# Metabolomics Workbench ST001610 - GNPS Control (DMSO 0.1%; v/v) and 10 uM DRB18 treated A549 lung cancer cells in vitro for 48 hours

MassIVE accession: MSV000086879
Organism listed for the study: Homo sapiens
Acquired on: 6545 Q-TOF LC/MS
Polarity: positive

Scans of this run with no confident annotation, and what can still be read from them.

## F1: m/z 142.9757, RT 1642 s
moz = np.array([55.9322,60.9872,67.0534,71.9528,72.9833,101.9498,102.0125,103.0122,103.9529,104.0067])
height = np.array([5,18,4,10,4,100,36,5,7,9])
Likely inorganic or metal-containing ion.

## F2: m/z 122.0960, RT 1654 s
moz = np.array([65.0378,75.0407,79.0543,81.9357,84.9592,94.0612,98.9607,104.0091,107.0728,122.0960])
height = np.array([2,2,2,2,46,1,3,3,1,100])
Best ion formula, uncertain: C8H12N+.

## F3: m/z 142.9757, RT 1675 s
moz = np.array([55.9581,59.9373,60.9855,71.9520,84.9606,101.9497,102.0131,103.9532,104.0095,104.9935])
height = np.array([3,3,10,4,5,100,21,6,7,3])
Likely inorganic or metal-containing ion.

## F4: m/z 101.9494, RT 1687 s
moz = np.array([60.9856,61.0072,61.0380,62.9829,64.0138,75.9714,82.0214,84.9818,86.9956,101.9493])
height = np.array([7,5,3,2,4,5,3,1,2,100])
Likely inorganic or metal-containing ion. This scan alone may not settle the call.

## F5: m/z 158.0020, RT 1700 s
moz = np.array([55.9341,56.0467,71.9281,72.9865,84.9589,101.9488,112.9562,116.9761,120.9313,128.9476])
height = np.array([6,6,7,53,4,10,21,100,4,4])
Likely inorganic or metal-containing ion.

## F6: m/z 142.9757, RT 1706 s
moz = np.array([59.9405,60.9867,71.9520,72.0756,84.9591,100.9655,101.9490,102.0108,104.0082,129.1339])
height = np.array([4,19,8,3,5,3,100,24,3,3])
Likely inorganic or metal-containing ion.

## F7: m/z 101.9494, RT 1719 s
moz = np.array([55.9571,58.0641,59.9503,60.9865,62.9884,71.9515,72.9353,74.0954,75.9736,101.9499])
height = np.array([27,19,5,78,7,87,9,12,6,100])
Likely inorganic or metal-containing ion. This scan alone may not settle the call.

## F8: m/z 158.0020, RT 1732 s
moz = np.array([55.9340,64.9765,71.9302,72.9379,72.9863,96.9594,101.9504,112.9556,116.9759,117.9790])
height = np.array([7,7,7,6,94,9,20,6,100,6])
Likely inorganic or metal-containing ion.

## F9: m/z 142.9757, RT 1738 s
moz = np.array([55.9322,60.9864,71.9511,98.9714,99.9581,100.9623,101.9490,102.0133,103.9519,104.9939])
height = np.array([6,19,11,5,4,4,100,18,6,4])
Likely inorganic or metal-containing ion.

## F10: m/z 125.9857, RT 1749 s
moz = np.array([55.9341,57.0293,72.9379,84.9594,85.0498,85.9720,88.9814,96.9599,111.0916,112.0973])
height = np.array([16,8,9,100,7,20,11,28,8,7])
Likely inorganic or metal-containing ion.

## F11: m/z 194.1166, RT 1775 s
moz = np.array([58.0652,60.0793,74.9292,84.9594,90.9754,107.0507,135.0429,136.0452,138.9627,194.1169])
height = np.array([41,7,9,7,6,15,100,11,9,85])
assignment = ["C3H8N+","","","","","","C8H7O2+ loss of C3H9N","","","precursor"]
C11H16NO2+; most likely C11H15NO2 as [M+H]+. No structure assigned. This scan alone may not settle the call.

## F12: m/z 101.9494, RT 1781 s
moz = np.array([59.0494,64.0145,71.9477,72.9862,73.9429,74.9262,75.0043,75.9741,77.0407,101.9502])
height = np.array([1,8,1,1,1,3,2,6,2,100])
Likely inorganic or metal-containing ion.

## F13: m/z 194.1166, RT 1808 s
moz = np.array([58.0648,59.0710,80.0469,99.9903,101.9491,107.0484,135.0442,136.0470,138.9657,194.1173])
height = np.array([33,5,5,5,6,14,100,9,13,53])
assignment = ["C3H8N+","","","","","C7H7O+ loss of C4H9NO","C8H7O2+ loss of C3H9N","","","precursor"]
Best ion formula, uncertain: C11H16NO2+. The call may need more than this one scan.

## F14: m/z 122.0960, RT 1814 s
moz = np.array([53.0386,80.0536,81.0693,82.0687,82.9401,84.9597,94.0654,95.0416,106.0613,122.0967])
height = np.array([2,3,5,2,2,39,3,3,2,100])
Best ion formula, uncertain: C8H12N+. This scan alone may not settle the call.

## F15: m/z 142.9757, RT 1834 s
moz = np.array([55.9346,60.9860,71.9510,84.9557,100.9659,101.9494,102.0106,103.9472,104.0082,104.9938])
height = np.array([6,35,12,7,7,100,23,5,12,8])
Likely inorganic or metal-containing ion.
